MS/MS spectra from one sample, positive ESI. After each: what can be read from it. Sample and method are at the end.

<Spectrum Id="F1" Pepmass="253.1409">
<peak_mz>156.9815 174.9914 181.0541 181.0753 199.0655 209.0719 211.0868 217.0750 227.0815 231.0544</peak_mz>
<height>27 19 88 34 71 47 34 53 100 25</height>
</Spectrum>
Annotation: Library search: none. Formula: undetermined. Elutes at 22.9 min.

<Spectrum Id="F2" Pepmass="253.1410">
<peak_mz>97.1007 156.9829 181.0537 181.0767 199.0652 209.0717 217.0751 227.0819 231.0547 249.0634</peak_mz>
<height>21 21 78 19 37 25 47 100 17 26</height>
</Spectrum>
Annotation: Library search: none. Formula: undetermined. Small ions: 97.1007 C7H13+. Elutes at 23.0 min.

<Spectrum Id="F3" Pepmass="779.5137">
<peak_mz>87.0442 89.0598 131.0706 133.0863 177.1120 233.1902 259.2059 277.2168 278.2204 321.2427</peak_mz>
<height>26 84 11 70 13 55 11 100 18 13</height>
<label>"C4H7O2+" "C4H9O2+" "C6H11O3+" "C6H13O3+" "C8H17O4+" "C16H25O+" "C18H27O+" "C18H29O2+" "" "C20H33O3+"</label>
</Spectrum>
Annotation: Tentatively Triton X-100.13, CC(C)(C)CC(C)(C)c1ccc(OCCOCCOCCOCCOCCOCCOCCOCCOCCOCCOCCOCCOCCO)cc1 (C40H74O14, [M+H]+). Likely class: Benzene and substituted derivatives. Estimated probability 0.51. Elutes at 23.0 min.
Ranked candidates for C40H74O14 [M+H]+: 0.51 Triton X-100.13, CC(C)(C)CC(C)(C)c1ccc(OCCOCCOCCOCCOCCOCCOCCOCCOCCOCCOCCOCCOCCO)cc1 | 0.05 CCCCCCCCc1ccc(OCCOCCOCCOCCOCCOCCOCCOCCOCCOCCOCCOCCOCCO)cc1 | 0.44 none of these

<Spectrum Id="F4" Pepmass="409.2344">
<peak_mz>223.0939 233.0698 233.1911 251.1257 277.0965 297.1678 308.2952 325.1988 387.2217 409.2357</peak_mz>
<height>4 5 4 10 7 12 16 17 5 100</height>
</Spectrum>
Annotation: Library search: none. Formula: undetermined. Elutes at 23.0 min.

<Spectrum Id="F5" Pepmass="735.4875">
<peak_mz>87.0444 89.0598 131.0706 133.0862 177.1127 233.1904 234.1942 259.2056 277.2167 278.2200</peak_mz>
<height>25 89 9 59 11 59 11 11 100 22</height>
<label>"C4H7O2+" "C4H9O2+" "C6H11O3+" "C6H13O3+" "C8H17O4+" "C16H25O+" "" "C18H27O+" "C18H29O2+" ""</label>
</Spectrum>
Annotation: Tentatively CCCCCCCCc1ccc(OCCOCCOCCOCCOCCOCCOCCOCCOCCOCCOCCOCCO)cc1 or a related isomer (C38H70O13, [M+H]+). Estimated probability 0.51. Elutes at 23.2 min.
Ranked candidates for C38H70O13 [M+H]+: 0.30 CC(C)(C)CC(C)(C)c1ccc(OCCOCCOCCOCCOCCOCCOCCOCCOCCOCCOCCOCCO)cc1 | 0.16 CCCCCCCCc1ccc(OCCOCCOCCOCCOCCOCCOCCOCCOCCOCCOCCOCCO)cc1 | 0.54 none of these

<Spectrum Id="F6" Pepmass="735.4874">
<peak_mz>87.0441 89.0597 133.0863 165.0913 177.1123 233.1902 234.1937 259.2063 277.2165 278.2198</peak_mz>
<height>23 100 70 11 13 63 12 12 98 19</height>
<label>"C4H7O2+" "C4H9O2+" "C6H13O3+" "C10H13O2+" "C8H17O4+" "C16H25O+" "" "C18H27O+" "C18H29O2+" ""</label>
</Spectrum>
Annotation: Tentatively CCCCCCCCc1ccc(OCCOCCOCCOCCOCCOCCOCCOCCOCCOCCOCCOCCO)cc1 or a related isomer (C38H70O13, [M+H]+). Estimated probability 0.51. Elutes at 23.2 min.
Ranked candidates for C38H70O13 [M+H]+: 0.30 CC(C)(C)CC(C)(C)c1ccc(OCCOCCOCCOCCOCCOCCOCCOCCOCCOCCOCCOCCO)cc1 | 0.16 CCCCCCCCc1ccc(OCCOCCOCCOCCOCCOCCOCCOCCOCCOCCOCCOCCO)cc1 | 0.54 none of these

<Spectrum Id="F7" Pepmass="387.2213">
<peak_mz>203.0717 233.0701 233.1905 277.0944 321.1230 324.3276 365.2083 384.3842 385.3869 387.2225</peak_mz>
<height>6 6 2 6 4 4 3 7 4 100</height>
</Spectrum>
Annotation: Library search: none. Formula: undetermined. Elutes at 23.2 min.

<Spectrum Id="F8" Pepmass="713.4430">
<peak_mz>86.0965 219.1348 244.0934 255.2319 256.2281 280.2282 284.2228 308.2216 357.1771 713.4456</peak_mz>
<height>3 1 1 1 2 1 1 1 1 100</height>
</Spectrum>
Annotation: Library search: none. Formula: undetermined. Small ions: 86.0965 C5H12N+. Possible markers: 86.0965 (leucine or isoleucine immonium). Elutes at 23.2 min.

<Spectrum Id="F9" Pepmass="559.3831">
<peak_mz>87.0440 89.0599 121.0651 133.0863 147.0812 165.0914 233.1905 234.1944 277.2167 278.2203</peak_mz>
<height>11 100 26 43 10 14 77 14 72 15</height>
<label>"C4H7O2+" "C4H9O2+" "C8H9O+" "C6H13O3+" "C10H11O+" "C10H13O2+" "C16H25O+" "" "C18H29O2+" ""</label>
</Spectrum>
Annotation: Tentatively Anapoe-X-114, CC(C)(C)CC(C)(C)c1ccc(OCCOCCOCCOCCOCCOCCOCCOCCO)cc1 (C30H54O9, [M+H]+). Likely class: Benzene and substituted derivatives. Estimated probability 0.68. Elutes at 23.7 min.
Ranked candidates for C30H54O9 [M+H]+: 0.68 Anapoe-X-114, CC(C)(C)CC(C)(C)c1ccc(OCCOCCOCCOCCOCCOCCOCCOCCO)cc1 | 0.32 none of these

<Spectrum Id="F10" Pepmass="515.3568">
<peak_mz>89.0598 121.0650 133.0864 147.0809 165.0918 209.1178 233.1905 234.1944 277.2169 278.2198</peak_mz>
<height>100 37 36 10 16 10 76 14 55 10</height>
<label>"" "C8H9O+" "" "C10H11O+" "C10H13O2+" "C12H17O3+" "C16H25O+" "" "C18H29O2+" ""</label>
</Spectrum>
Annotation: Likely CC(C)(C)CC(C)(C)c1ccc(OCCOCCOCCOCCOCCOCCOCCO)cc1 (C28H50O8, [M+H]+). Likely class: Benzene and substituted derivatives. Estimated probability 0.70. Elutes at 23.9 min.
Ranked candidates for C28H50O8 [M+H]+: 0.70 CC(C)(C)CC(C)(C)c1ccc(OCCOCCOCCOCCOCCOCCOCCO)cc1 | 0.30 none of these

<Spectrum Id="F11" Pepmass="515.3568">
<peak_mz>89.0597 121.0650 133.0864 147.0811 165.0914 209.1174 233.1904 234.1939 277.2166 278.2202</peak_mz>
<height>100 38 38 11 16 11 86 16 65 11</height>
<label>"" "C8H9O+" "" "C10H11O+" "C10H13O2+" "C12H17O3+" "C16H25O+" "" "C18H29O2+" ""</label>
</Spectrum>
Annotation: Likely CC(C)(C)CC(C)(C)c1ccc(OCCOCCOCCOCCOCCOCCOCCO)cc1 (C28H50O8, [M+H]+). Likely class: Benzene and substituted derivatives. Estimated probability 0.70. Elutes at 23.9 min.
Ranked candidates for C28H50O8 [M+H]+: 0.70 CC(C)(C)CC(C)(C)c1ccc(OCCOCCOCCOCCOCCOCCOCCO)cc1 | 0.30 none of these

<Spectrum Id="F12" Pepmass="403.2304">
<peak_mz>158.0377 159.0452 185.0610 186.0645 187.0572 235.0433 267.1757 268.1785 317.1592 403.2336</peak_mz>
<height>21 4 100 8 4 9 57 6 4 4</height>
<label>"" "" "" "" "" "C7H16NaO3S2+ loss of C12H24" "C14H28NaOS+ loss of C5H12O2S" "" "" "precursor"</label>
</Spectrum>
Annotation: Ion formula probably C19H40NaO3S2+. Estimated probability 0.54. Elutes at 23.9 min.

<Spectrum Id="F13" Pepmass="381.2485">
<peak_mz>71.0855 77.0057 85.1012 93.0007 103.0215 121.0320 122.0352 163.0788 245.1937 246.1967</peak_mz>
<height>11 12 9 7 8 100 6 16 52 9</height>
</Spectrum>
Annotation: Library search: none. Formula: undetermined. Small ions: 85.1012 C6H13+, 71.0855 C5H11+. Elutes at 23.9 min.

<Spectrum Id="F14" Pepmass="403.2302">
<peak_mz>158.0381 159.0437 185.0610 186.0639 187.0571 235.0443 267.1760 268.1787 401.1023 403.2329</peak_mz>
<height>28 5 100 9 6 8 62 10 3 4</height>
<label>"" "" "" "" "" "C7H16NaO3S2+ loss of C12H24" "C14H28NaOS+ loss of C5H12O2S" "" "" "precursor"</label>
</Spectrum>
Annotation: Ion formula probably C19H40NaO3S2+. Estimated probability 0.54. Elutes at 23.9 min.

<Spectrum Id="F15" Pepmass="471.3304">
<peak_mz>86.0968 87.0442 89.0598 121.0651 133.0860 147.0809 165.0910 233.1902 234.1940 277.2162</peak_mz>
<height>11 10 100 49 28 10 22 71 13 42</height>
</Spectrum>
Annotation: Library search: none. Formula: undetermined. Small ions: 121.0651 C8H9O+, 89.0598 C4H9O2+, 87.0442 C4H7O2+, 86.0968 C5H12N+. Possible markers: 89.0598 (polyethylene glycol unit). Elutes at 24.0 min.

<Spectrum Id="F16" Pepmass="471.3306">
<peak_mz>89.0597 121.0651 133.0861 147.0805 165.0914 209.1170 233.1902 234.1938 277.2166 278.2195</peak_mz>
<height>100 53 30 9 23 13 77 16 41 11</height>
<label>"" "C8H9O+" "" "C10H11O+" "C10H13O2+" "C12H17O3+" "C16H25O+" "" "C18H29O2+ loss of C8H18O5" ""</label>
</Spectrum>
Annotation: Tentatively CC(C)(C)CC(C)(C)c1ccc(OCCOCCOCCOCCOCCOCCO)cc1 (C26H46O7, [M+H]+). Estimated probability 0.56. Elutes at 24.0 min.
Ranked candidates for C26H46O7 [M+H]+: 0.56 CC(C)(C)CC(C)(C)c1ccc(OCCOCCOCCOCCOCCOCCO)cc1 | 0.09 CCCCCCCCc1ccc(OCCOCCOCCOCCOCCOCCO)cc1 | 0.35 none of these

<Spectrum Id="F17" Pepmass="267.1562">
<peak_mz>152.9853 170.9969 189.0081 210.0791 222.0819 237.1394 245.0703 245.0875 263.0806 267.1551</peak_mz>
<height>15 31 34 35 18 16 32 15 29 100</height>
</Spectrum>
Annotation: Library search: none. Formula: undetermined. Elutes at 24.0 min.

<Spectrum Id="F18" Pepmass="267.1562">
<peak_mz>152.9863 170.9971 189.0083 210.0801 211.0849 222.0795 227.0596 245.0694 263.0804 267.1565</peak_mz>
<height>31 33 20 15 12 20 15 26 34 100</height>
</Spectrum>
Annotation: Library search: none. Formula: undetermined. Elutes at 24.1 min.

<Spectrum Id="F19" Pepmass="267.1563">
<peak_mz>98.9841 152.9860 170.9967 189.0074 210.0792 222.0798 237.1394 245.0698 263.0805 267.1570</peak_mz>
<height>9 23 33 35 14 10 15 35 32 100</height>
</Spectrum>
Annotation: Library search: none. Formula: undetermined. Elutes at 24.1 min.

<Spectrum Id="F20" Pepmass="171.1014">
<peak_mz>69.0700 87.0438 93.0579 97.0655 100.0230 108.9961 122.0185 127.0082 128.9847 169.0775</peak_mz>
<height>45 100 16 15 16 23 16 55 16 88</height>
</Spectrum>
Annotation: C9H15O3+; most likely C9H14O3 as [M+H]+. No structure assigned. Much of the strong signal is not assigned to this ion. Elutes at 24.1 min.

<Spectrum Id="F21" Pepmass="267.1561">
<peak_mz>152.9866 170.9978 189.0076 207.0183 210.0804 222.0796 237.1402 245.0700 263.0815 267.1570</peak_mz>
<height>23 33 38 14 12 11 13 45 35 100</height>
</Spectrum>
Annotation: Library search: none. Formula: undetermined. Elutes at 24.1 min.

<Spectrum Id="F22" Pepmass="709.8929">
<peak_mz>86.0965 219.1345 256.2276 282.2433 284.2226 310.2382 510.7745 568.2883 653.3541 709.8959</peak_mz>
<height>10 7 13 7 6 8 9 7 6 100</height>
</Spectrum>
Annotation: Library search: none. Formula: undetermined. Small ions: 86.0965 C5H12N+. Possible markers: 86.0965 (leucine or isoleucine immonium). Elutes at 24.2 min.

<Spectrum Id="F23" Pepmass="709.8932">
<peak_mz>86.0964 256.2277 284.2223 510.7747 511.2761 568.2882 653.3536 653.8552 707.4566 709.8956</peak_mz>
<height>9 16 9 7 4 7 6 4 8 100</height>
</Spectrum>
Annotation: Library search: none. Formula: undetermined. Small ions: 86.0964 C5H12N+. Possible markers: 86.0964 (leucine or isoleucine immonium). Elutes at 24.4 min.

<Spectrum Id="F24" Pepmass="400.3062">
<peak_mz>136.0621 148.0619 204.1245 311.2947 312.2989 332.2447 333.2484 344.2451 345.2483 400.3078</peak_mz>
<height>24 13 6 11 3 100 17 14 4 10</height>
<label>"C5H6N5+" "C6H6N5+" "C10H14N5+ loss of C13H24O" "" "" "C18H30N5O+ loss of C5H8" "" "C19H30N5O+ loss of C4H8" "" "precursor"</label>
</Spectrum>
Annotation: Ion formula probably C23H38N5O+. Estimated probability 0.51. Elutes at 24.4 min.

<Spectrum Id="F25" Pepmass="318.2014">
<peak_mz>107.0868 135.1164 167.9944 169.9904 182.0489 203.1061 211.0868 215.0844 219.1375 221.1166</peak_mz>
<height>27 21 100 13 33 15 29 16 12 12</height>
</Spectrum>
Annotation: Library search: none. Formula: undetermined. Elutes at 24.5 min.

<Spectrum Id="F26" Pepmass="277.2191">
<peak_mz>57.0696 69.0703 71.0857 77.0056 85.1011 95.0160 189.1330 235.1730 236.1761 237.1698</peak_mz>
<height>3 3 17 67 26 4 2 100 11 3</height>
<label>"" "" "C5H11+" "C2H5OS+" "C6H13+ loss of C9H20O2S" "C2H7O2S+ loss of C13H26" "" "C12H27O2S+ loss of C3H6" "" ""</label>
</Spectrum>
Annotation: C15H33O2S+; most likely C15H32O2S as [M+H]+. No structure assigned. Likely class: Organooxygen compounds. Estimated probability 0.73. Elutes at 24.6 min.
Ranked candidates for C15H32O2S [M+H]+: 0.10 1-propan-2-ylsulfonyldodecane, CCCCCCCCCCCCS(=O)(=O)C(C)C | 0.04 CCCCCCCCCCS(=O)CCOC(C)C (in silico) | 0.86 none of these

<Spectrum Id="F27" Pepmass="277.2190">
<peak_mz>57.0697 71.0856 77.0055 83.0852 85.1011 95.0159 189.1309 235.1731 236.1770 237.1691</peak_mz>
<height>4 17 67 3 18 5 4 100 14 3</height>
<label>"" "C5H11+" "C2H5OS+" "" "C6H13+ loss of C9H20O2S" "C2H7O2S+ loss of C13H26" "" "C12H27O2S+ loss of C3H6" "" ""</label>
</Spectrum>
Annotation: C15H33O2S+; most likely C15H32O2S as [M+H]+. No structure assigned. Likely class: Organooxygen compounds. Estimated probability 0.73. Elutes at 24.7 min.
Ranked candidates for C15H32O2S [M+H]+: 0.10 1-propan-2-ylsulfonyldodecane, CCCCCCCCCCCCS(=O)(=O)C(C)C | 0.04 CCCCCCCCCCS(=O)CCOC(C)C (in silico) | 0.86 none of these

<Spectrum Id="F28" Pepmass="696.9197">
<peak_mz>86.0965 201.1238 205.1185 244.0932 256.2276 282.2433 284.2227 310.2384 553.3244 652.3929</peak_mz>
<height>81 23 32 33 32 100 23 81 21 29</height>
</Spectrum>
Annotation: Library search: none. Formula: undetermined. Small ions: 86.0965 C5H12N+. Possible markers: 86.0965 (leucine or isoleucine immonium). Elutes at 24.9 min.

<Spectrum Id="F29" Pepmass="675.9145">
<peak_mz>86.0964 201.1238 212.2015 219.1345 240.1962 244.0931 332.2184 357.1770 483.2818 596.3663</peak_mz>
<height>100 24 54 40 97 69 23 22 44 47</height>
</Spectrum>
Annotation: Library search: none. Formula: undetermined. Small ions: 86.0964 C5H12N+. Possible markers: 86.0964 (leucine or isoleucine immonium). Elutes at 25.0 min.

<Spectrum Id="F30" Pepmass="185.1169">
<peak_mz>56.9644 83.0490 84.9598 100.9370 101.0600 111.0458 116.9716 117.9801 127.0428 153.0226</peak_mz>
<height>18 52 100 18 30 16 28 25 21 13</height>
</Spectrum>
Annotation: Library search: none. Formula: undetermined. Small ions: 101.0600 C5H9O2+. Elutes at 25.1 min.

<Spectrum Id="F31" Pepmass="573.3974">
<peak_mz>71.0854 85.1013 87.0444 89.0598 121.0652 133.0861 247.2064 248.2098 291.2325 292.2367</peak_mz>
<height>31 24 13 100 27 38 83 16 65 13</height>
<label>"C5H11+" "C6H13+" "C4H7O2+" "" "C8H9O+" "" "C17H27O+" "" "C19H31O2+" ""</label>
</Spectrum>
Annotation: Tentatively CCCCCCCCCc1ccc(OCCOCCOCCOCCOCCOCCOCCOCCO)cc1 or a related isomer (C31H56O9, [M+H]+). Likely class: Phenol ethers. Estimated probability 0.52. Elutes at 25.5 min.
Ranked candidates for C31H56O9 [M+H]+: 0.25 CCCCCCCCCc1ccc(OCCOCCOCCOCCOCCOCCOCCOCCO)cc1 | 0.06 CCCCCCC(C)(C)c1ccc(OCCOCCOCCOCCOCCOCCOCCOCCO)cc1 | 0.03 CCC(C)CCC(CC)c1ccc(OCCOCCOCCOCCOCCOCCOCCOCCO)cc1 | 0.66 none of these

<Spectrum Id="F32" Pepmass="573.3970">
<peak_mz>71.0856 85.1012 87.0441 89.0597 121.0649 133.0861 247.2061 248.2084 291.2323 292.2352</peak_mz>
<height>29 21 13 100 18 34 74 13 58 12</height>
<label>"C5H11+" "C6H13+" "C4H7O2+" "" "C8H9O+" "" "C17H27O+" "" "C19H31O2+" ""</label>
</Spectrum>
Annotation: Tentatively CCCCCCCCCc1ccc(OCCOCCOCCOCCOCCOCCOCCOCCO)cc1 or a related isomer (C31H56O9, [M+H]+). Likely class: Phenol ethers. Estimated probability 0.52. Elutes at 25.6 min.
Ranked candidates for C31H56O9 [M+H]+: 0.25 CCCCCCCCCc1ccc(OCCOCCOCCOCCOCCOCCOCCOCCO)cc1 | 0.06 CCCCCCC(C)(C)c1ccc(OCCOCCOCCOCCOCCOCCOCCOCCO)cc1 | 0.03 CCC(C)CCC(CC)c1ccc(OCCOCCOCCOCCOCCOCCOCCOCCO)cc1 | 0.66 none of these

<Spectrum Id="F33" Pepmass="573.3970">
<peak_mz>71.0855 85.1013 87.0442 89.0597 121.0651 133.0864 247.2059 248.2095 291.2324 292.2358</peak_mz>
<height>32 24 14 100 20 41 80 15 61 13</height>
<label>"C5H11+" "C6H13+" "C4H7O2+" "" "C8H9O+" "" "C17H27O+" "" "C19H31O2+" ""</label>
</Spectrum>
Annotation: Tentatively CCCCCCCCCc1ccc(OCCOCCOCCOCCOCCOCCOCCOCCO)cc1 or a related isomer (C31H56O9, [M+H]+). Likely class: Phenol ethers. Estimated probability 0.52. Elutes at 25.6 min.
Ranked candidates for C31H56O9 [M+H]+: 0.36 CCCCCCCCCc1ccc(OCCOCCOCCOCCOCCOCCOCCOCCO)cc1 | 0.04 CCCCCCC(C)(C)c1ccc(OCCOCCOCCOCCOCCOCCOCCOCCO)cc1 | 0.03 CCCCC(CCCC)c1ccc(OCCOCCOCCOCCOCCOCCOCCOCCO)cc1 | 0.57 none of these

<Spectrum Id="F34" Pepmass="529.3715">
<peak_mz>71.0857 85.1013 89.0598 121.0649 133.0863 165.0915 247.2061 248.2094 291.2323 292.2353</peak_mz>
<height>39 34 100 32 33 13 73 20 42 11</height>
<label>"C5H11+" "C6H13+" "" "C8H9O+" "" "C10H13O2+" "C17H27O+" "" "C19H31O2+" ""</label>
</Spectrum>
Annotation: C29H53O8+; most likely C29H52O8 as [M+H]+. No structure assigned. Estimated probability 0.96. Elutes at 25.6 min.
Ranked candidates for C29H52O8 [M+H]+: 0.22 CCCCCCCCCc1ccc(OCCOCCOCCOCCOCCOCCOCCO)cc1 | 0.15 CCCCCCC(C)(C)c1ccc(OCCOCCOCCOCCOCCOCCOCCO)cc1 | 0.63 none of these

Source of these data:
Organism or sample type: Pseudomonas fluorescens
Instrument: maXis
Preparation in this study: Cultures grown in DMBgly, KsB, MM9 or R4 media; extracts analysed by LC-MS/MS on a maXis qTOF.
Sample: medium: DMBgly; strain: Pf0-1 LK194 Gac+
Dataset: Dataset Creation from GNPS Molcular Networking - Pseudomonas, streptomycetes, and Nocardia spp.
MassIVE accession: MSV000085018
